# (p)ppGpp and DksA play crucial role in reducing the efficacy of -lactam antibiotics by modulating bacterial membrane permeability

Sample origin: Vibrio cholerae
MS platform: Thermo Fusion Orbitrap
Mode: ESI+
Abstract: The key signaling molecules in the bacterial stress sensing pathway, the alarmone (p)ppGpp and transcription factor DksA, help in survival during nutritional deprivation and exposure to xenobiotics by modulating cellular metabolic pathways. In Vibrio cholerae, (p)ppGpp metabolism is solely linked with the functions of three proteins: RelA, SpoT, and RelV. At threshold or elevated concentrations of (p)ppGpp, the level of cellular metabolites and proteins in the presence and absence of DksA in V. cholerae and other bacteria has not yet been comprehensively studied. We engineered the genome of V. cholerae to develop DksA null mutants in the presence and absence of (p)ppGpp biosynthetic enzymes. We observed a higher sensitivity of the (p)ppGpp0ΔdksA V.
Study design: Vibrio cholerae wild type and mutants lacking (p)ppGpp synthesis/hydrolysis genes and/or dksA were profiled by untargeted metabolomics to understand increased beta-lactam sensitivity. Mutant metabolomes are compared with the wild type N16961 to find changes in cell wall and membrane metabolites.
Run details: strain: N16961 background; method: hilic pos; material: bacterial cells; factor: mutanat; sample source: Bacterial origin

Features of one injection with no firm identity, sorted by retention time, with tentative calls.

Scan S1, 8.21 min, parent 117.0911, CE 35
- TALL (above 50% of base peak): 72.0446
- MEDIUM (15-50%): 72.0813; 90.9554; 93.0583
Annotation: C6H13O2+; most likely C6H12O2 as [M+H]+. No structure assigned. Some main peaks are unassigned, so the spectrum may be mixed.

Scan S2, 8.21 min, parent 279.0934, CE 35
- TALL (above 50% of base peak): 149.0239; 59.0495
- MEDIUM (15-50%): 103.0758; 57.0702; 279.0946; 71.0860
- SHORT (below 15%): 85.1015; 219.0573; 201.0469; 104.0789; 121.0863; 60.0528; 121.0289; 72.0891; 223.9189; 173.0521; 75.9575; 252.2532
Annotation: Tentative composition C18H16OP+. The spectrum may be mixed.

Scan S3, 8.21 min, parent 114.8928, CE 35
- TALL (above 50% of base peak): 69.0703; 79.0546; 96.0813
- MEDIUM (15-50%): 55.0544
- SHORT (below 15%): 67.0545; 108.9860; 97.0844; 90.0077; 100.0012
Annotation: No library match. No formula scored well. The spectrum may be mixed.

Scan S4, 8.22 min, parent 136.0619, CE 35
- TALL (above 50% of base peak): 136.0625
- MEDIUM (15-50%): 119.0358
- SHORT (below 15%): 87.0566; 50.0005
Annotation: The ion is C5H6N5+.

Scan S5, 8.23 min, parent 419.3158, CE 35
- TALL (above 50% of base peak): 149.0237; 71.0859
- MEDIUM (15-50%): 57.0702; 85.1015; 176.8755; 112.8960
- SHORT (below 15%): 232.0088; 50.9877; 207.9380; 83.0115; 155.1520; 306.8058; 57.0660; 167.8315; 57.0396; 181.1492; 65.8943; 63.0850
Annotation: C26H43O4+; most likely C26H42O4 as [M+H]+. No structure assigned. Likely class: Benzene and substituted derivatives. A better scan would help confirm this. Confidence 0.93.
Candidates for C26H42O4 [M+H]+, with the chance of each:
- Diisononyl phthalate, CC(C)CCCCCCOC(=O)c1ccccc1C(=O)OCCCCCCC(C)C (0.30)
- Bis(3,5,5-trimethylhexyl) phthalate, CC(CCOC(=O)c1ccccc1C(=O)OCCC(C)CC(C)(C)C)CC(C)(C)C (0.06)
- Dinonyl phthalate, CCCCCCCCCOC(=O)c1ccccc1C(=O)OCCCCCCCCC (0.03)
- Octyl decyl phthalate, CCCCCCCCCCOC(=O)c1ccccc1C(=O)OCCCCCCCC (0.03)
- none of these (0.58)

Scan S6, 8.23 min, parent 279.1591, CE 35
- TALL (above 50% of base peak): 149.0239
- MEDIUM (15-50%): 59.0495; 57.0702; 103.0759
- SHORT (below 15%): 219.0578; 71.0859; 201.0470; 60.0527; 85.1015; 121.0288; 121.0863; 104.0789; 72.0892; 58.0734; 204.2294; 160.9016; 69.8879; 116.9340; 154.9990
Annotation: C16H23O4+; most likely C16H22O4 as [M+H]+. No structure assigned. Likely class: Benzene and substituted derivatives. Confidence 0.84. The spectrum may be mixed.
Candidates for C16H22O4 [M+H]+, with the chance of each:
- Dibutyl phthalate, CCCCOC(=O)c1ccccc1C(=O)OCCCC (0.29)
- Octyl hydrogen phthalate, CCCCCCCCOC(=O)c1ccccc1C(=O)O (0.11)
- Diisobutyl phthalate, CC(C)COC(=O)c1ccccc1C(=O)OCC(C)C (0.09)
- none of these (0.51)

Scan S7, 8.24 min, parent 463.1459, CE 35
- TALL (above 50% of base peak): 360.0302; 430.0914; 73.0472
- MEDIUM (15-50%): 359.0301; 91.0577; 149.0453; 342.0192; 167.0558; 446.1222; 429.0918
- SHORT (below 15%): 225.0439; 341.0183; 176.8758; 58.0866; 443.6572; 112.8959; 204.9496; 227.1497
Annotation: Likely siloxane background ion. Confidence 0.95.

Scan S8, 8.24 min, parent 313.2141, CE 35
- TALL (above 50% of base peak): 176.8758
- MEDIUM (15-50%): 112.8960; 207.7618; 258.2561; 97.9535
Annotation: The ion is C16H34KO3+. Another ion of the same compound would help confirm this. Some main peaks are unassigned, so the spectrum may be mixed.

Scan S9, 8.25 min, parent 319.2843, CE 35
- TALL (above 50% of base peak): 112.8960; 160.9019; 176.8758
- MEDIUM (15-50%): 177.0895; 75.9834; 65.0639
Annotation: Tentative composition C18H39O4+. Another ion of the same compound would help confirm this. Some main peaks are unassigned, so the spectrum may be mixed.

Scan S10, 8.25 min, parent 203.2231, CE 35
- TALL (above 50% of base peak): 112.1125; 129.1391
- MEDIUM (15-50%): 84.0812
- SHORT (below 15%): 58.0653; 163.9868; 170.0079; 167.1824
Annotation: C10H26N4, seen as [M+H]+; assigned to Spermine, NCCCNCCCCNCCCN. Likely class: Organonitrogen compounds. Confidence 0.91.
Candidates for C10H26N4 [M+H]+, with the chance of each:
- Spermine, NCCCNCCCCNCCCN (0.91)
- none of these (0.09)

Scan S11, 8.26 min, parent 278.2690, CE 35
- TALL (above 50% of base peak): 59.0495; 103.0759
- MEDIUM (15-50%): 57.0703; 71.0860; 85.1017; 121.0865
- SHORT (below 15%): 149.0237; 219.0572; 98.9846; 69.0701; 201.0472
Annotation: [M+NH4]+ of C15H32O3; a weak lead is 1-[2-(2-methoxyethoxy)ethoxy]decane, CCCCCCCCCCOCCOCCOC or something close to it. Likely class: Organooxygen compounds. Confidence 0.52.
Candidates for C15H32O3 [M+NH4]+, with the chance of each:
- 1-[2-(2-methoxyethoxy)ethoxy]decane, CCCCCCCCCCOCCOCCOC (0.52)
- 2-(1-decoxypropan-2-yloxy)ethanol, CCCCCCCCCCOCC(C)OCCO (0.04)
- none of these (0.44)

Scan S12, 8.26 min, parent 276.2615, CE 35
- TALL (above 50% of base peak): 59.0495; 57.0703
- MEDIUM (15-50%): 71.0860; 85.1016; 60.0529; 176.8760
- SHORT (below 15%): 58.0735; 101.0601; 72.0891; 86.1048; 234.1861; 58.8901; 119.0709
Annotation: C16H35O3+; most likely C16H34O3 as [M+H]+. No structure assigned. What was isolated is the M+1 isotope of that ion. Confidence 0.92.

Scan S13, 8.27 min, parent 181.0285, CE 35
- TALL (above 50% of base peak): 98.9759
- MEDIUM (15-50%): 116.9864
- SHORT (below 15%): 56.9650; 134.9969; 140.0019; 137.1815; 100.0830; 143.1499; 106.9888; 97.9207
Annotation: Likely inorganic or metal-containing ion. Confidence 0.80.

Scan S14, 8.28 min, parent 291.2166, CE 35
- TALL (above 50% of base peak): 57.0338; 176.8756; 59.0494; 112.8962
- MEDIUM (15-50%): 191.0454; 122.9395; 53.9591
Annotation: Tentative composition C15H31O5+. Some main peaks are unassigned, so the spectrum may be mixed.

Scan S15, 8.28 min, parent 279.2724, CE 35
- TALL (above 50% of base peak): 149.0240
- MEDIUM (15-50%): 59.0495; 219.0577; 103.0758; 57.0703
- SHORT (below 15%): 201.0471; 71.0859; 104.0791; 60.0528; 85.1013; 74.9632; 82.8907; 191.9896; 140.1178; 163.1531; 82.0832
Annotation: The ion is C15H36NO3+. What was isolated is the M+1 isotope of that ion. The spectrum may be mixed.
